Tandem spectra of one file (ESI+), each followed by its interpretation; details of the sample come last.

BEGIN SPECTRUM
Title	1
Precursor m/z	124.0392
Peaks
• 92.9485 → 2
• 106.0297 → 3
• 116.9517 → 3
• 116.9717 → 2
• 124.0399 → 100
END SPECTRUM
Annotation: C6H6NO2+; most likely C6H5NO2 as [M+H]+. No structure assigned. Observed at 9.3 min.

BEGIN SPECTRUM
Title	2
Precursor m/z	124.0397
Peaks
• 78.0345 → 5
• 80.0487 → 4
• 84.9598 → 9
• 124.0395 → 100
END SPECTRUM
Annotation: Likely nicotinic acid, O=C(O)c1cccnc1 (C6H5NO2, [M+H]+). (p = 0.75). Observed at 9.8 min.
Peak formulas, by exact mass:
- 78.0345 = C5H4N+ loss of CH2O2
- 80.0487 = C5H6N+ loss of CO2
- 124.0395 = C6H6NO2+ precursor
Possible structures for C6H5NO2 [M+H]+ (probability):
- nicotinic acid, O=C(O)c1cccnc1 0.75
- not listed 0.25

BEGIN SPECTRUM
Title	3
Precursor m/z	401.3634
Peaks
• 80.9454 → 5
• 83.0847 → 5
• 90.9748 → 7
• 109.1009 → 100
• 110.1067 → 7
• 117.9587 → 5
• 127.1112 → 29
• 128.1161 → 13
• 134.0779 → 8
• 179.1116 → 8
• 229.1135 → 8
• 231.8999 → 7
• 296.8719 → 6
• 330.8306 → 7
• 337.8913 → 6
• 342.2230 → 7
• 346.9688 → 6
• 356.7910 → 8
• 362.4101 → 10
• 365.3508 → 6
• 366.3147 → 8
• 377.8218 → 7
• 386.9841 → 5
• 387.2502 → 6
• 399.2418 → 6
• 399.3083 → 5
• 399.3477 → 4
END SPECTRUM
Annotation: Tentative composition C24H49O4+. (p = 0.59). Observed at 10.4 min.
Peak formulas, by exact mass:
- 83.0847 = C6H11+
- 109.1009 = C8H13+
- 127.1112 = C8H15O+

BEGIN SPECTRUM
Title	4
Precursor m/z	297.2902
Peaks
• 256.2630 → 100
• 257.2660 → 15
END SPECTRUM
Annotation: Tentative composition C18H37N2O+. A better scan would help confirm this. (p = 0.69). Observed at 10.5 min.
Peak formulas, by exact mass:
- 256.2630 = C16H34NO+ loss of C2H3N

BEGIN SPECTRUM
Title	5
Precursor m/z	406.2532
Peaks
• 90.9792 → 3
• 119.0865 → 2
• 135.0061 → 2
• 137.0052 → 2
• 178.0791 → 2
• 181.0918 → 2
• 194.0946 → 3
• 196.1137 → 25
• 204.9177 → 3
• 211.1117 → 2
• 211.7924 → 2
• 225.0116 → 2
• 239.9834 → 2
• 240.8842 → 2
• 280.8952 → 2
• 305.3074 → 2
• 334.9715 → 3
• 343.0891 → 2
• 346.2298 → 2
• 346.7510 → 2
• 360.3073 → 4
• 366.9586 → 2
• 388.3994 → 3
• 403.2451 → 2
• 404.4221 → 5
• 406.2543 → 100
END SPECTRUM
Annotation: Tentative composition C30H32N+. Observed at 10.5 min.

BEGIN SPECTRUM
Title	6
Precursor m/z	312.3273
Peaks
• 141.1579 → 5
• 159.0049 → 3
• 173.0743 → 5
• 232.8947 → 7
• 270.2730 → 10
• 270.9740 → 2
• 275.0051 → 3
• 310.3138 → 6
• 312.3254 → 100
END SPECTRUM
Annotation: Tentative composition C20H42NO+. A better scan would help confirm this. Observed at 10.8 min.

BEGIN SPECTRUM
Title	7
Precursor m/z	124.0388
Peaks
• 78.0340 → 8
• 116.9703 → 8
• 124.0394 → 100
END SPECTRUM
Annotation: Tentative composition C6H6NO2+. A better scan would help confirm this. Observed at 10.8 min.

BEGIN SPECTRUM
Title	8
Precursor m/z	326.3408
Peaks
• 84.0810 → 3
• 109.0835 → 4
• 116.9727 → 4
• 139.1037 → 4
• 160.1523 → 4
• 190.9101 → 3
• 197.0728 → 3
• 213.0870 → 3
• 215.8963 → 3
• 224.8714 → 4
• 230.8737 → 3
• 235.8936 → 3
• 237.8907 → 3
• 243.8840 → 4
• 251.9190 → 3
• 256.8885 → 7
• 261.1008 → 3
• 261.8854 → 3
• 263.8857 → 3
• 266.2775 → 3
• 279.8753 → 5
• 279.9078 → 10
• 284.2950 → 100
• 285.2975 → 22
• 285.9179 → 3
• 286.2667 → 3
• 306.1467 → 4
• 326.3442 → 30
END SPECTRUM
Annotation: Tentative composition C21H44NO+. (p = 0.59). Observed at 11.4 min.
Peak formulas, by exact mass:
- 284.2950 = C18H38NO+ loss of C3H6
- 326.3442 = C21H44NO+ precursor

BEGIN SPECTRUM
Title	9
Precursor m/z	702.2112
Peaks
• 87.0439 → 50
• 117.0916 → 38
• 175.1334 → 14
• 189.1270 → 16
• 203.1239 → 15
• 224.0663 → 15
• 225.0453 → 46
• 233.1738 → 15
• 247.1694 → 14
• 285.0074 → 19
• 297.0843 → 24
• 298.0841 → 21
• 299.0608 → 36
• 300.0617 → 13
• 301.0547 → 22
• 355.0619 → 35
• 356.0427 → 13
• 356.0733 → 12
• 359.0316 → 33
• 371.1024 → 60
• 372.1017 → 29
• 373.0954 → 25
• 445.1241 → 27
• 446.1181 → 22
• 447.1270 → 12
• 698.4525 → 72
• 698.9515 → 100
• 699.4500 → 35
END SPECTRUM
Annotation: Reads as siloxane background ion. A better scan would help confirm this. (p = 0.93). Observed at 11.9 min.

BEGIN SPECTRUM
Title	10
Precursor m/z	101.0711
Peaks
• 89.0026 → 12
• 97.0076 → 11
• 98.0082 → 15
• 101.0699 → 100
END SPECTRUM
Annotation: Tentative composition C4H9N2O+. A better scan would help confirm this. Observed at 12.5 min.

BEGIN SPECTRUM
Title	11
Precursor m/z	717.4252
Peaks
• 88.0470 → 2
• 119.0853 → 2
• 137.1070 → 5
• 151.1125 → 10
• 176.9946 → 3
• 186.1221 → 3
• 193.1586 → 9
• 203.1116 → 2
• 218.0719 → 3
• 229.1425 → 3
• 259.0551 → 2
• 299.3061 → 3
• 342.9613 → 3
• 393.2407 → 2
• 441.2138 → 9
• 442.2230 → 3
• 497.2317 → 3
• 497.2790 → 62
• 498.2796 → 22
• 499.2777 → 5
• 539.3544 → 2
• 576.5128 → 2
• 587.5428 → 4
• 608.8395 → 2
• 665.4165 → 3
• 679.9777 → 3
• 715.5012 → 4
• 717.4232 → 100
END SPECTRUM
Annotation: Unknown. Observed at 13.1 min.

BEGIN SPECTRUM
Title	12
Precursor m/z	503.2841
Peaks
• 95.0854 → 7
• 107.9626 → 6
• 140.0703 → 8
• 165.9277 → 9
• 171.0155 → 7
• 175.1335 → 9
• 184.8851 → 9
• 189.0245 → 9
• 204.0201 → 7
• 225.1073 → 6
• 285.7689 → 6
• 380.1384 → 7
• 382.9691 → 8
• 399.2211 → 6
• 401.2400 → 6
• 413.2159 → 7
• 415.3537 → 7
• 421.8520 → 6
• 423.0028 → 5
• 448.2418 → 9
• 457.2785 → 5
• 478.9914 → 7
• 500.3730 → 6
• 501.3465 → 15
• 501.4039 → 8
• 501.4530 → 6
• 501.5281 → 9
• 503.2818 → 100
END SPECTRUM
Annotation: Precursor loses CH2O2 to 457.2785. Observed at 13.2 min.

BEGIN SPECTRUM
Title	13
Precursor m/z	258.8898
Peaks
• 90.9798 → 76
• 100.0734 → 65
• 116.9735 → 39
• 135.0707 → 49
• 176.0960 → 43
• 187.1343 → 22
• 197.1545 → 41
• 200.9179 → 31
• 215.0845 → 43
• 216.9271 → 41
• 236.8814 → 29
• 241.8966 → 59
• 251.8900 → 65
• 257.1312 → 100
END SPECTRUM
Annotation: Likely salt cluster ion: CH5O4Cl2Na3K+. A better scan would help confirm this. (p = 0.93). Observed at 13.4 min.

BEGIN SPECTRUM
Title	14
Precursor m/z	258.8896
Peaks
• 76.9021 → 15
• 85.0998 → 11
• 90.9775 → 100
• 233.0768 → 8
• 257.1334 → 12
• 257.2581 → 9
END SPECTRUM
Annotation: Likely salt cluster ion: CH5O4Cl2Na3K+. A better scan would help confirm this. (p = 0.94). Observed at 14.5 min.

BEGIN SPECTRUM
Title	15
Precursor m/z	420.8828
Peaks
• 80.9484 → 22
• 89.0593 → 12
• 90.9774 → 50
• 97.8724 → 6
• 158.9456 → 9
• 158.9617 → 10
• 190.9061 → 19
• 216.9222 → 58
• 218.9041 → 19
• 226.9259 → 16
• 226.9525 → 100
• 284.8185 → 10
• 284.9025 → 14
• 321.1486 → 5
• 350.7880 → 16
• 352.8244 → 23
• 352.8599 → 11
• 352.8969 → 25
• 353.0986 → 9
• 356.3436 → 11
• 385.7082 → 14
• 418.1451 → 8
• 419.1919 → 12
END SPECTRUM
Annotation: Reads as inorganic or metal-containing ion. A better scan would help confirm this. (p = 0.74). Observed at 14.6 min.

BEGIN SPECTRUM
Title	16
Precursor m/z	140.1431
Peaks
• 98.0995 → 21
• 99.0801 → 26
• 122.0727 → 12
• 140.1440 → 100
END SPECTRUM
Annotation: Tentative composition C9H18N+. Observed at 14.6 min.

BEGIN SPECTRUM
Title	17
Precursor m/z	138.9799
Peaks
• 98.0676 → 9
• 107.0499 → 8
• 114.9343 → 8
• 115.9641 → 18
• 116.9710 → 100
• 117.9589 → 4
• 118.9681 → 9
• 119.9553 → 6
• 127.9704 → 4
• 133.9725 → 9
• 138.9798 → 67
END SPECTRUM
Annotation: Reads as inorganic or metal-containing ion. (p = 0.80). Observed at 14.7 min.

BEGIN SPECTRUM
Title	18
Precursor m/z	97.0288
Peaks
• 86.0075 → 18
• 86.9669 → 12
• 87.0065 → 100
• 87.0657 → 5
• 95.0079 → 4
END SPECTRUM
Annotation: Tentative composition C5H5O2+. A better scan would help confirm this. Some main peaks are unassigned, so the spectrum may be mixed. Observed at 14.8 min.

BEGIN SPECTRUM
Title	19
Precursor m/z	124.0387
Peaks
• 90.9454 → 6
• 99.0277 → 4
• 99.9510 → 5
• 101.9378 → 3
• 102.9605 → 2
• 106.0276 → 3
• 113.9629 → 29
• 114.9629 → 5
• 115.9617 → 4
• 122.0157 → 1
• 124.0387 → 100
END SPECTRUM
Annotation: Reads as inorganic or metal-containing ion. (p = 0.80). Observed at 14.9 min.

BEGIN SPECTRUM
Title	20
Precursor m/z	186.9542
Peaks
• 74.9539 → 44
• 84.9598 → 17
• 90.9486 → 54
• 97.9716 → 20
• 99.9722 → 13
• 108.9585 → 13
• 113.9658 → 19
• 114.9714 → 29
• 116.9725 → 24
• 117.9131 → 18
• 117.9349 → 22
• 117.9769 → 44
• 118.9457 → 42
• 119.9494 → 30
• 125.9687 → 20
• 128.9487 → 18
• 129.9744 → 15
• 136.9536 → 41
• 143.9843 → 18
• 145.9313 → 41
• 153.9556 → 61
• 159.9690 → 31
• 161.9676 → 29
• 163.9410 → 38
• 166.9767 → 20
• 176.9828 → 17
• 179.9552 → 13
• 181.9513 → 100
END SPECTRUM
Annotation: Reads as inorganic or metal-containing ion. A better scan would help confirm this. (p = 0.72). Observed at 15.0 min.

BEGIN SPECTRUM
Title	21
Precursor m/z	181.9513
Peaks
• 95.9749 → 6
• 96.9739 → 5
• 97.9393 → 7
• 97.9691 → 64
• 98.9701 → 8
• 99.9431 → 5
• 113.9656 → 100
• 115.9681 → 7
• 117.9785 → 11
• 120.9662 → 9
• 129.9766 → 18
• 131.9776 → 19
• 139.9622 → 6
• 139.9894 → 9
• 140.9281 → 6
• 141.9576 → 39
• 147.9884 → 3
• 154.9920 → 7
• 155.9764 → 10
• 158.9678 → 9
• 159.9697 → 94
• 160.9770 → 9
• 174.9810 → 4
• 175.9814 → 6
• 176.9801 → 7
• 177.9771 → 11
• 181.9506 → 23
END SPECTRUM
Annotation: Reads as inorganic or metal-containing ion. (p = 0.80). Observed at 15.0 min.

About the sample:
Mass spectrometer: maXis
Run type: blank
Title: CalTech murine model autism study
